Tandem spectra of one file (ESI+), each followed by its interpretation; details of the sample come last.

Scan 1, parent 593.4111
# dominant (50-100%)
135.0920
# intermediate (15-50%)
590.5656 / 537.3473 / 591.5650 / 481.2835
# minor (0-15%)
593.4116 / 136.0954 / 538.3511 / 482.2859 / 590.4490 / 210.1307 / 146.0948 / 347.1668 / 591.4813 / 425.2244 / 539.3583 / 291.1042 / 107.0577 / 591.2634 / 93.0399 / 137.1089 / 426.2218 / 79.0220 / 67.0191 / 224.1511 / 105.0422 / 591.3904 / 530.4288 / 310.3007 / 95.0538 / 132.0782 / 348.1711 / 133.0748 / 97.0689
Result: Mass differences fit C4H8 to 537.3473. Low-mass fragments fit 135.0920 C8H11N2+. It comes off at 7.6 min.

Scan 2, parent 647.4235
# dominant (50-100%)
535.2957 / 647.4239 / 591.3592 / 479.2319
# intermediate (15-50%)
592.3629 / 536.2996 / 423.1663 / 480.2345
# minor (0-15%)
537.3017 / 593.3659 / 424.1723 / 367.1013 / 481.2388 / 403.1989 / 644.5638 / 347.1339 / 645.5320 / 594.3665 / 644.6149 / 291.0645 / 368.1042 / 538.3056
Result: Mass differences fit C4H8 to 591.3592. Ranked ion formulas (unconfirmed): C30H63O14+ 0.45. It comes off at 7.7 min.

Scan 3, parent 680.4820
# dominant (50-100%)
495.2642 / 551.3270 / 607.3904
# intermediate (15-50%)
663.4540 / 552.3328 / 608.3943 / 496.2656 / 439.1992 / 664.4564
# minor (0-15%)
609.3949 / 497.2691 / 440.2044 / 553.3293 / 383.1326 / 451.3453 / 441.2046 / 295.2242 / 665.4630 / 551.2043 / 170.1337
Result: Likely Tris(2,4-di-tert-butylphenyl)phosphate, CC(C)(C)c1ccc(OP(=O)(Oc2ccc(C(C)(C)C)cc2C(C)(C)C)Oc2ccc(C(C)(C)C)cc2C(C)(C)C)c(C(C)(C)C)c1 (C42H63O4P, [M+NH4]+). It comes off at 7.9 min.
Possible structures for C42H63O4P [M+NH4]+ (probability): 0.80 Tris(2,4-di-tert-butylphenyl)phosphate, CC(C)(C)c1ccc(OP(=O)(Oc2ccc(C(C)(C)C)cc2C(C)(C)C)Oc2ccc(C(C)(C)C)cc2C(C)(C)C)c(C(C)(C)C)c1; 0.20 none of these
Assigned peaks: 495.2642: C30H40O4P+; 551.3270: C34H48O4P+; 607.3904: C38H56O4P+ (loss of C4H11N); 663.4540: C42H64O4P+ (loss of NH3)

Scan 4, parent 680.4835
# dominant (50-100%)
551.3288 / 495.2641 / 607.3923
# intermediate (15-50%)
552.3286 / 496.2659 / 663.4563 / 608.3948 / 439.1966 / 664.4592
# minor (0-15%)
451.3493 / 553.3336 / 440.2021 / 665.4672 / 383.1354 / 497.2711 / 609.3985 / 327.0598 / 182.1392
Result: Likely Tris(2,4-di-tert-butylphenyl)phosphate, CC(C)(C)c1ccc(OP(=O)(Oc2ccc(C(C)(C)C)cc2C(C)(C)C)Oc2ccc(C(C)(C)C)cc2C(C)(C)C)c(C(C)(C)C)c1 (C42H63O4P, [M+NH4]+). It comes off at 7.9 min.
Possible structures for C42H63O4P [M+NH4]+ (probability): 0.80 Tris(2,4-di-tert-butylphenyl)phosphate, CC(C)(C)c1ccc(OP(=O)(Oc2ccc(C(C)(C)C)cc2C(C)(C)C)Oc2ccc(C(C)(C)C)cc2C(C)(C)C)c(C(C)(C)C)c1; 0.20 none of these
Assigned peaks: 495.2641: C30H40O4P+; 551.3288: C34H48O4P+; 607.3923: C38H56O4P+ (loss of C4H11N); 664.4592: C42H65O4P+•

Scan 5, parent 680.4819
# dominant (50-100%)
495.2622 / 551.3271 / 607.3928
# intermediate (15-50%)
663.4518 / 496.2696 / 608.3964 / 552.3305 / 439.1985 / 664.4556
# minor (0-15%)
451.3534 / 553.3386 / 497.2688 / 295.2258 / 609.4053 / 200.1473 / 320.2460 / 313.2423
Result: Tentative composition C42H67NO4P+. It comes off at 8.0 min.

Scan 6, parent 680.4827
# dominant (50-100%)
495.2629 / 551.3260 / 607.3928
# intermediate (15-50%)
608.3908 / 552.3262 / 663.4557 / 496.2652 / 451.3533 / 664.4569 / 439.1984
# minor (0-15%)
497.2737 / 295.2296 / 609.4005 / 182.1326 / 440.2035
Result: Tentative composition C42H67NO4P+. It comes off at 8.0 min.

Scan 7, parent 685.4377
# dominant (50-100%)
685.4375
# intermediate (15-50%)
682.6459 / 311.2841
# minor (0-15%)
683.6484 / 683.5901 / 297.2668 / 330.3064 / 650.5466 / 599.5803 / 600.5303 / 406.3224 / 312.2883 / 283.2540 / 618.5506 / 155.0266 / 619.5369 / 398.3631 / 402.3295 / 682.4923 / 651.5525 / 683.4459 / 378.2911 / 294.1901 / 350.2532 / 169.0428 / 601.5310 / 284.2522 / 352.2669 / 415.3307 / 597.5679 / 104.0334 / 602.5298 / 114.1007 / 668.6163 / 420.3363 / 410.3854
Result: Composition C42H63NaO4P+; not identified further. Another ion of the same compound would help confirm this. It comes off at 8.5 min.

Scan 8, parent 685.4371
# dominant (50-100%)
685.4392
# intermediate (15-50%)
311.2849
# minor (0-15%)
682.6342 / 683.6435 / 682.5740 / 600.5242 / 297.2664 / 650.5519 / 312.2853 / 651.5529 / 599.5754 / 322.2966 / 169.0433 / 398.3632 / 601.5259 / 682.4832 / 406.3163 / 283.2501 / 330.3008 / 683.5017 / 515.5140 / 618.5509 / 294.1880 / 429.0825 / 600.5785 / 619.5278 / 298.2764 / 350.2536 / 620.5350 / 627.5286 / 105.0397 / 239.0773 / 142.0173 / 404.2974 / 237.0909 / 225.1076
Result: Composition C42H63NaO4P+; not identified further. Another ion of the same compound would help confirm this. It comes off at 8.5 min.

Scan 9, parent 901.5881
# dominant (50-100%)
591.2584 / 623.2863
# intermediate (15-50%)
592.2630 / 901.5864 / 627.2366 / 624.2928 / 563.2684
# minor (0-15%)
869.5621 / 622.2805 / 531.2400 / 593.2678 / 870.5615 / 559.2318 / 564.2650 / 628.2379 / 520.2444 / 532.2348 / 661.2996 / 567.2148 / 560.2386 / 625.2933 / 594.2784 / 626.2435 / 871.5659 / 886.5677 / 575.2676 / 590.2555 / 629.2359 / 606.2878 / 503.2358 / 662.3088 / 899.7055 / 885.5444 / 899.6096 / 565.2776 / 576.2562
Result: Tentative composition C56H77N4O6+. This scan alone may not settle the call. It comes off at 8.5 min.
Assigned peaks: 520.2444: C29H34N3O6+; 531.2400: C33H31N4O3+; 559.2318: C34H31N4O4+; 563.2684: C36H37NO5+•; 591.2584: C35H35N4O5+; 622.2805: C36H38N4O6+•; 623.2863: C36H39N4O6+; 624.2928: C36H40N4O6+•; 661.2996: C39H41N4O6+; 901.5864: C56H77N4O6+ precursor

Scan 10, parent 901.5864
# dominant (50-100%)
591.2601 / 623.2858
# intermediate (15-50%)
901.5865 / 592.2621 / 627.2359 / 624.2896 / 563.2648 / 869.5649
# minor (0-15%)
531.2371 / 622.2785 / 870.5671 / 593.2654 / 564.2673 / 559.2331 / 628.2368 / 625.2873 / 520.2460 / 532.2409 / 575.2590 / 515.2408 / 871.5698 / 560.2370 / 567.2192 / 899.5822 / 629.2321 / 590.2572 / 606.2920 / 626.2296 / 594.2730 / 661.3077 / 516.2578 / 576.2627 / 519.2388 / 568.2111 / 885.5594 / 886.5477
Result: Ion C56H77N4O6+, likely [M+H]+ of C56H76N4O6; structure open. This scan alone may not settle the call. It comes off at 8.5 min.
Assigned peaks: 520.2460: C29H34N3O6+; 559.2331: C34H31N4O4+; 563.2648: C34H35N4O4+; 591.2601: C35H35N4O5+; 622.2785: C36H38N4O6+•; 623.2858: C36H39N4O6+; 870.5671: C55H74N4O5+•

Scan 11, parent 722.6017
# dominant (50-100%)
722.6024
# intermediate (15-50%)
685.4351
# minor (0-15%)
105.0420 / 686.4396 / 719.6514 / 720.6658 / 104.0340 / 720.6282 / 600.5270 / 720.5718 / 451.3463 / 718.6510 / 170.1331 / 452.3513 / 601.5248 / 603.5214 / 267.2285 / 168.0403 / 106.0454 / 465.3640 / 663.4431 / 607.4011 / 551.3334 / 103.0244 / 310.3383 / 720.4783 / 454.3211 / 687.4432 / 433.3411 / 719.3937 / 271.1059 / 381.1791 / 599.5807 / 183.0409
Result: Low-mass fragments fit 168.0403 C6H6N3O3+, 104.0340 C3H6NO3+. It comes off at 8.5 min.

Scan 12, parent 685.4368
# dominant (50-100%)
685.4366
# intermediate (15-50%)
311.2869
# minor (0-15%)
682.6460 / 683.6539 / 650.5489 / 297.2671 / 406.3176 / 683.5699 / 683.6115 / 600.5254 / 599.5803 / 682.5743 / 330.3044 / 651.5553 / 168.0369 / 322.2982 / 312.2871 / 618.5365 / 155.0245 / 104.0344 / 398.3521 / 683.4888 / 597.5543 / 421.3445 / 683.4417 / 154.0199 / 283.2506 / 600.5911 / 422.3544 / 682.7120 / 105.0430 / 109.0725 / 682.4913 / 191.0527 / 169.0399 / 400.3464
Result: Composition C42H63NaO4P+; not identified further. Another ion of the same compound would help confirm this. It comes off at 8.5 min.

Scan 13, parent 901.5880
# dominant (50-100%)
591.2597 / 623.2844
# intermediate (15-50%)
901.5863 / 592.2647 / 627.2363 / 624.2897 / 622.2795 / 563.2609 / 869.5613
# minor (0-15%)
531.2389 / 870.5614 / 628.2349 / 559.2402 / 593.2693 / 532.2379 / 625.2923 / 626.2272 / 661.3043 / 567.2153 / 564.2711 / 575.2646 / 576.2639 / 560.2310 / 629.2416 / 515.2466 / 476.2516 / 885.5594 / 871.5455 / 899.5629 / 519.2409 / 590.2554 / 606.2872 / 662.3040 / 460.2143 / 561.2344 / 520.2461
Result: Tentative composition C56H77N4O6+. This scan alone may not settle the call. It comes off at 8.5 min.
Assigned peaks: 531.2389: C33H31N4O3+; 575.2646: C35H35N4O4+; 591.2597: C35H35N4O5+; 622.2795: C36H38N4O6+•; 623.2844: C36H39N4O6+; 661.3043: C39H41N4O6+; 901.5863: C56H77N4O6+ precursor

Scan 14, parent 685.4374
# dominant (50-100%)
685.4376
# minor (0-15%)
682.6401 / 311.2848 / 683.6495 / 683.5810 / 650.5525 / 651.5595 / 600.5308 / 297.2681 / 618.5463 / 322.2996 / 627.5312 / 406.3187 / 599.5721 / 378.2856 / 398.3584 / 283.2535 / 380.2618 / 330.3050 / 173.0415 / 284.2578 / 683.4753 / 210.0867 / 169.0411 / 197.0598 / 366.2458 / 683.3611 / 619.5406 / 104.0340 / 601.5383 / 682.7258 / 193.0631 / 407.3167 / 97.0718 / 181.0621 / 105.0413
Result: Composition C42H63NaO4P+; not identified further. Another ion of the same compound would help confirm this. It comes off at 8.6 min.

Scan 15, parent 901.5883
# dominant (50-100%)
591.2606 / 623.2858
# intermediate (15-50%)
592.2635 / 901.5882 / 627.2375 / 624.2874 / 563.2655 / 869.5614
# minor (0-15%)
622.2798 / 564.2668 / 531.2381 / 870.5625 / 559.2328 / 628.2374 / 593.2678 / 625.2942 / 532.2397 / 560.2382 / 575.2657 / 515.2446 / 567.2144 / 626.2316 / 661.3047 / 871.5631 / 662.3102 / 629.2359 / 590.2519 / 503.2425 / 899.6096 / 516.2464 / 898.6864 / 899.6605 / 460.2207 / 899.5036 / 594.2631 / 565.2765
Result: Tentative composition C56H77N4O6+. This scan alone may not settle the call. It comes off at 8.6 min.
Assigned peaks: 531.2381: C33H31N4O3+; 559.2328: C34H31N4O4+; 563.2655: C34H35N4O4+; 591.2606: C35H35N4O5+; 622.2798: C36H38N4O6+•; 623.2858: C36H39N4O6+; 901.5882: C56H77N4O6+ precursor

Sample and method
Source: Moorena bouillonii
Mass spectrometer: impact HD
Study design: Crude extracts of field-collected -cultured Moorena bouillonii and related Lyngbya cyanobacteria from many tropical sites were profiled by LC-MS/MS for molecular networking. Samples include QC and analysis blanks; sites include shrimp-associated and non-associated collections.
Sample metadata: material: cyanobacterial biomass; shrimp association: shrimp; latitude and longitude as deposited: 16.85 N, 112.35 E; setting: Paracel Islands; extract: dichloromethane-methanol (2:1)
Dataset: Moorena bouillonii extracts
